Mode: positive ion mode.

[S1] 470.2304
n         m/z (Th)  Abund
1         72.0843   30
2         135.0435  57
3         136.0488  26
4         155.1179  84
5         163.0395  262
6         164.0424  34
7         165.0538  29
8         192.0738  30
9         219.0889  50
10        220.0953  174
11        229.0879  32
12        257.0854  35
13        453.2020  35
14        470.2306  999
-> [M+H]+ of C25H31N3O6; a weak lead is Di-caffeoyl-spermidine, O=C(C=Cc1ccc(O)c(O)c1)NCCCCNCCCNC(=O)C=Cc1ccc(O)c(O)c1 or something close to it. Estimated probability 0.58. Observed at 111 s.
Structure candidates for C25H31N3O6 [M+H]+, most likely first: NCCCCN(CCCNC(=O)C=Cc1ccc(O)c(O)c1)C(=O)C=Cc1ccc(O)c(O)c1 0.15 | Di-caffeoyl-spermidine, O=C(C=Cc1ccc(O)c(O)c1)NCCCCNCCCNC(=O)C=Cc1ccc(O)c(O)c1 0.08 | other 0.77
Peaks: 135.0435 C8H7O2+ | 155.1179 C8H15N2O+ | 163.0395 C9H7O3+ | 165.0538 C9H9O3+ | 229.0879 C14H13O3+ | 453.2020 C25H29N2O6+ (loss of NH3) | 470.2306 precursor

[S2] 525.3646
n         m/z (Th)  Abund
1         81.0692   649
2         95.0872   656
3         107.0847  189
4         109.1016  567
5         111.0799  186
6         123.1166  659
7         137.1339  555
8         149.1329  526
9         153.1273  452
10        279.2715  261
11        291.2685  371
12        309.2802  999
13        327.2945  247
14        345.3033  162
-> Tentative composition C26H53O10+. Estimated probability 0.56. Observed at 149 s.
Peaks: 81.0692 C6H9+ | 95.0872 C7H11+ | 107.0847 C8H11+ | 109.1016 C8H13+ | 111.0799 C7H11O+ | 123.1166 C9H15+ | 137.1339 C10H17+ | 149.1329 C11H17+ | 153.1273 C10H17O+ | 279.2715 C19H35O+ | 345.3033 C20H41O4+ (loss of C6H12O6)

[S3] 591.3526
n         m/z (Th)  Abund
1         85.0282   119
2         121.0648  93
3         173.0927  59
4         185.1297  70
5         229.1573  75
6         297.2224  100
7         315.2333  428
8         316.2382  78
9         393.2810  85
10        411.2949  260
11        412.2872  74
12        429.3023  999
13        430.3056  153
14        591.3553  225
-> Ion C33H51O9+, likely [M+H]+ of C33H50O9; structure open. Estimated probability 0.90. Observed at 151 s.
Peaks: 85.0282 C4H5O2+ | 121.0648 C8H9O+ | 229.1573 C16H21O+ | 297.2224 C21H29O+ | 315.2333 C21H31O2+ | 411.2949 C20H43O8+ (loss of C13H8O) | 429.3023 C27H41O4+ (loss of C6H10O5) | 591.3553 precursor

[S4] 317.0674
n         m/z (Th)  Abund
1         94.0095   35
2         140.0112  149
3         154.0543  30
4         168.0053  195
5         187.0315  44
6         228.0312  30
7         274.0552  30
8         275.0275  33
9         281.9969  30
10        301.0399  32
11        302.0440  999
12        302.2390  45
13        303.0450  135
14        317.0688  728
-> Tentative composition C16H13O7+. A better scan would help confirm this. Estimated probability 0.80. Observed at 157 s.

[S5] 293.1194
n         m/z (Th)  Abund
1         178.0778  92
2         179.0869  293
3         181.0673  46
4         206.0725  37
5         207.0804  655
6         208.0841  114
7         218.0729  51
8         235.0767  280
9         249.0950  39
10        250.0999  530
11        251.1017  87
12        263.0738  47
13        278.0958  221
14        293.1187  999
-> Tentative composition C19H17O3+. Estimated probability 0.55. Observed at 158 s.
Structure candidates for C19H16O3 [M+H]+, most likely first: Dehydrotanshinone II A, Cc1coc2c1C(=O)C(=O)c1c-2ccc2c1C=CCC2(C)C 0.20 | other 0.80
Peaks: 179.0869 C14H11+ (loss of C5H6O3) | 207.0804 C15H11O+ (loss of C4H6O2) | 235.0767 C16H11O2+ (loss of C3H6O) | 293.1187 precursor

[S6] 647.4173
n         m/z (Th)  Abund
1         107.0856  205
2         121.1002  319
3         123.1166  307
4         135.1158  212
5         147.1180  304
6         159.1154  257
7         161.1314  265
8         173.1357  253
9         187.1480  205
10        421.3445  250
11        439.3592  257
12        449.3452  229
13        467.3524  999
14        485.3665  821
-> Tentative composition C37H59O9+. Estimated probability 0.82. Observed at 164 s.
Peaks: 107.0856 C8H11+ | 121.1002 C9H13+ | 123.1166 C9H15+ | 135.1158 C10H15+ | 147.1180 C11H15+ | 159.1154 C12H15+ | 161.1314 C12H17+ | 187.1480 C14H19+ | 421.3445 C30H45O+ | 439.3592 C30H47O2+ | 467.3524 C31H47O3+ (loss of C6H12O6) | 485.3665 C31H49O4+ (loss of C6H10O5)

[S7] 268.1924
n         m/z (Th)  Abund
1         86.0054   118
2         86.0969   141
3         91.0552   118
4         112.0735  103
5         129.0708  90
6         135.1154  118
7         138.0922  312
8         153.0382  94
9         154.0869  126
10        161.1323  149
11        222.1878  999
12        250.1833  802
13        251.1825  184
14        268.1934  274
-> Tentative composition C15H26NO3+. Estimated probability 0.58. Observed at 174 s.
Structure candidates for C15H25NO3 [M+H]+, most likely first: CC1(C(=O)O)CCC(C(=O)N2CCCCC2)C1(C)C 0.43 | other 0.57
Peaks: 86.0969 C5H12N+ (loss of C10H14O3) | 91.0552 C7H7+ (loss of C8H19NO3) | 129.0708 C10H9+ (loss of C5H17NO3) | 135.1154 C10H15+ (loss of C5H11NO3) | 138.0922 C8H12NO+ (loss of C7H14O2) | 154.0869 C8H12NO2+ (loss of C7H14O) | 161.1323 C12H17+ (loss of C3H9NO3) | 222.1878 C14H24NO+ (loss of CH2O2) | 268.1934 precursor

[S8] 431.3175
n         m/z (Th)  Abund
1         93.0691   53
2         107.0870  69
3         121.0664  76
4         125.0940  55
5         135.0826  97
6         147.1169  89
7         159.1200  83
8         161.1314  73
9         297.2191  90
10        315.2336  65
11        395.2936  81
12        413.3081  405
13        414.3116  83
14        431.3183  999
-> Ion C27H43O4+, likely [M+H]+ of C27H42O4; structure open. Estimated probability 0.84. Observed at 178 s.
Structure candidates for C27H42O4 [M+H]+, most likely first: CC1=C(CCC(C)CO)OC2CC3C4CCC5CC(O)CCC5(C)C4CC(=O)C3(C)C12 0.07 | CC(C)C1OC2CC3C4CC(=O)C5CC(O)CCC5(C)C4CCC3(C)C2C(C)CC1=O 0.06 | other 0.87
Peaks: 93.0691 C7H9+ | 107.0870 C8H11+ | 121.0664 C8H9O+ | 147.1169 C11H15+ | 161.1314 C12H17+ | 297.2191 C21H29O+ (loss of C6H14O3) | 315.2336 C21H31O2+ (loss of C6H12O2) | 395.2936 C27H39O2+ (loss of 2 H2O) | 413.3081 C27H41O3+ (loss of H2O) | 431.3183 precursor

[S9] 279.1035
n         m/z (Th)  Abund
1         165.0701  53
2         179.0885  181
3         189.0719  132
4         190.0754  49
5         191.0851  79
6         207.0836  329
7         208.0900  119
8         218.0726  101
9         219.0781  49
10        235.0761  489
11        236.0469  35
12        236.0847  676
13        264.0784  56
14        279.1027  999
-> Tentative composition C18H15O3+. Estimated probability 0.53. Observed at 201 s.
Peaks: 165.0701 C13H9+ (loss of C5H6O3) | 189.0719 C15H9+ (loss of C3H6O3) | 191.0851 C15H11+ (loss of C3H4O3) | 235.0761 C16H11O2+ (loss of C2H4O) | 279.1027 precursor

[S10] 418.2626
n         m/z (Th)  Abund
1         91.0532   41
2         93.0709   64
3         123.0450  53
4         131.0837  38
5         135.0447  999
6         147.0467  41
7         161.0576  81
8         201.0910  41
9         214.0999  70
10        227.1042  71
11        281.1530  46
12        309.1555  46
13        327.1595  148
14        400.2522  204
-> Tentative composition C24H36NO5+. Estimated probability 0.82. Observed at 202 s.
Peaks: 91.0532 C7H7+ | 93.0709 C7H9+ | 123.0450 C7H7O2+ | 135.0447 C8H7O2+ | 201.0910 C13H13O2+ | 227.1042 C15H15O2+ (loss of C9H21NO3) | 400.2522 C24H34NO4+ (loss of H2O)

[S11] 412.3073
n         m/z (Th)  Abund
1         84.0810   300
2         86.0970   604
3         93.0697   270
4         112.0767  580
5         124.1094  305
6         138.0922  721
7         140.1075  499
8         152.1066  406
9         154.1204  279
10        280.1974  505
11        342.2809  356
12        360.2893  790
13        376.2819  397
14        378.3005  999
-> Tentative composition C23H42NO5+. Observed at 209 s.

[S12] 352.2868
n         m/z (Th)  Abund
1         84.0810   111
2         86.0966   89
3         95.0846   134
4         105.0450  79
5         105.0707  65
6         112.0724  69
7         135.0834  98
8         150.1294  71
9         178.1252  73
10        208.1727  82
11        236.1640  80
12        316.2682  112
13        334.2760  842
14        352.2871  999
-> Tentative composition C21H38NO3+. Estimated probability 0.61. Observed at 212 s.
Peaks: 84.0810 C5H10N+ | 86.0966 C5H12N+ | 95.0846 C7H11+ | 105.0707 C8H9+ | 150.1294 C10H16N+ | 236.1640 C14H22NO2+ (loss of C7H16O) | 334.2760 C21H36NO2+ (loss of H2O) | 352.2871 precursor

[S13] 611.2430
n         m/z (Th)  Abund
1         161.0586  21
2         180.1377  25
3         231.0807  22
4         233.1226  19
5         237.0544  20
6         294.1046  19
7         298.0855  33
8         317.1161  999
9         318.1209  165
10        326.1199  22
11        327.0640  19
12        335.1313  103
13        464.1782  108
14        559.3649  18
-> [2M+Na]+ of C19H18O3; best candidate, uncertain: 1,5-bis(4-methoxyphenyl)penta-1,4-dien-3-one, COc1ccc(C=CC(=O)C=Cc2ccc(OC)cc2)cc1. Another ion of the same compound would help confirm this. Estimated probability 0.57. Observed at 224 s.
Peaks: 335.1313 C21H19O4+

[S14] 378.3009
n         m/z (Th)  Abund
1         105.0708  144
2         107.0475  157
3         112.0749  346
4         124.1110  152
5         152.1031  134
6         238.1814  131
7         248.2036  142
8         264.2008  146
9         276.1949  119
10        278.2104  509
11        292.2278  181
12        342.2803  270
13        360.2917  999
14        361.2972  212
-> Tentative composition C23H40NO3+. Estimated probability 0.83. Observed at 230 s.
Peaks: 105.0708 C8H9+ | 107.0475 C7H7O+ | 112.0749 C6H10NO+ | 124.1110 C8H14N+ | 238.1814 C14H24NO2+ (loss of C9H16O) | 248.2036 C16H26NO+ (loss of C7H14O2) | 276.1949 C17H26NO2+ (loss of C6H14O) | 278.2104 C17H28NO2+ (loss of C6H12O) | 292.2278 C18H30NO2+ (loss of C5H10O) | 342.2803 C23H36NO+ (loss of 2 H2O) | 360.2917 C23H38NO2+ (loss of H2O)

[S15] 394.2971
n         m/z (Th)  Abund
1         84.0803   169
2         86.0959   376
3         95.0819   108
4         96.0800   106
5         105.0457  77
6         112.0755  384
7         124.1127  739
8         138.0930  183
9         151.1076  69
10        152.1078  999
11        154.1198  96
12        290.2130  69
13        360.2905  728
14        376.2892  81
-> Tentative composition C23H40NO4+. Estimated probability 0.57. Observed at 237 s.
Peaks: 84.0803 C5H10N+ | 86.0959 C5H12N+ | 96.0800 C6H10N+ | 112.0755 C6H10NO+ | 124.1127 C8H14N+ | 138.0930 C8H12NO+ | 152.1078 C9H14NO+ | 290.2130 C18H28NO2+ (loss of C5H12O2) | 376.2892 C23H38NO3+ (loss of H2O)

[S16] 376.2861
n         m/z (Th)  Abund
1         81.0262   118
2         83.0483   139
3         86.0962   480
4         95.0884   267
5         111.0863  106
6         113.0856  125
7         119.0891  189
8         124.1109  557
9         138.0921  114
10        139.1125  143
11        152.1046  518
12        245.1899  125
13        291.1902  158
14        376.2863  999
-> Tentative composition C23H38NO3+. Observed at 238 s.

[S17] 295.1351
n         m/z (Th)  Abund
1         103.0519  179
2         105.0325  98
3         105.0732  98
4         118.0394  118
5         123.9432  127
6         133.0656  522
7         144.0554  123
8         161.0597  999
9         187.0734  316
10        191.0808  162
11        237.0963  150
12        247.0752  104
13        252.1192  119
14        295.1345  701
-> [M+H]+ of C19H18O3; best candidate, uncertain: 1,5-bis(4-methoxyphenyl)penta-1,4-dien-3-one, COc1ccc(C=CC(=O)C=Cc2ccc(OC)cc2)cc1. Likely class: Cinnamic acids and derivatives. Estimated probability 0.52. Observed at 239 s.
Structure candidates for C19H18O3 [M+H]+, most likely first: 1,5-bis(4-methoxyphenyl)penta-1,4-dien-3-one, COc1ccc(C=CC(=O)C=Cc2ccc(OC)cc2)cc1 0.52 | 1,5-bis(3-methoxyphenyl)penta-1,4-dien-3-one, COc1cccc(C=CC(=O)C=Cc2cccc(OC)c2)c1 0.08 | 1,5-bis(2-methoxyphenyl)penta-1,4-dien-3-one, COc1ccccc1C=CC(=O)C=Cc1ccccc1OC 0.05 | other 0.35
Peaks: 105.0325 C7H5O+ (loss of C12H14O2) | 133.0656 C9H9O+ (loss of C10H10O2) | 161.0597 C10H9O2+ (loss of C9H10O) | 187.0734 C12H11O2+ (loss of C7H8O) | 247.0752 C17H11O2+ (loss of C2H8O) | 295.1345 precursor

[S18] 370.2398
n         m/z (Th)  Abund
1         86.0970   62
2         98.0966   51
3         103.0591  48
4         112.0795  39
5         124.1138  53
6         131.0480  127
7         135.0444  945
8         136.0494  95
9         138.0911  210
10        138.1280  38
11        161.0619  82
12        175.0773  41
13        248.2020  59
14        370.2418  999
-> [M+H]+ of C23H31NO3; best candidate, uncertain: O=C(C=CCCCCCCC=Cc1ccc2c(c1)OCO2)N1CCCCC1. Likely class: Benzodioxoles. Estimated probability 0.55. Observed at 257 s.
Structure candidates for C23H31NO3 [M+H]+, most likely first: O=C(C=CCCCCCCC=Cc1ccc2c(c1)OCO2)N1CCCCC1 0.55 | other 0.45
Peaks: 86.0970 C5H12N+ | 98.0966 C6H12N+ | 124.1138 C8H14N+ | 131.0480 C9H7O+ | 135.0444 C8H7O2+ | 138.0911 C8H12NO+ | 138.1280 C9H16N+ | 175.0773 C11H11O2+ (loss of C12H21NO) | 248.2020 C16H26NO+ (loss of C7H6O2) | 370.2418 precursor

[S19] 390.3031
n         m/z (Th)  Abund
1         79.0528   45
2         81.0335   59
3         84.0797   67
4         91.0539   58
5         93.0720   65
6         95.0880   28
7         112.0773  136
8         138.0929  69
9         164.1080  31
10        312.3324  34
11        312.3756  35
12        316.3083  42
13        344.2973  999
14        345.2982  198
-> Tentative composition C24H40NO3+. Estimated probability 0.59. Observed at 274 s.
Peaks: 79.0528 C6H7+ | 81.0335 C5H5O+ | 84.0797 C5H10N+ | 91.0539 C7H7+ | 112.0773 C6H10NO+ | 138.0929 C8H12NO+ | 344.2973 C23H38NO+ (loss of CH2O2)

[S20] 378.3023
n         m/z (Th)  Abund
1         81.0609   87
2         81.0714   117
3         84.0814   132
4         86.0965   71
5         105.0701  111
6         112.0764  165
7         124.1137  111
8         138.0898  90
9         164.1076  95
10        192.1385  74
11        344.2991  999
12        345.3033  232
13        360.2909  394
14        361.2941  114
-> Tentative composition C23H40NO3+. Observed at 286 s.

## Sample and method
Mass spectrometer: Maxis II HD Bruker q-TOF
Run type: standard
Material: 7-hydroxy-3-[(4-methoxyphenyl)methyl]-2,3-dihydrochromen-4-one
Study: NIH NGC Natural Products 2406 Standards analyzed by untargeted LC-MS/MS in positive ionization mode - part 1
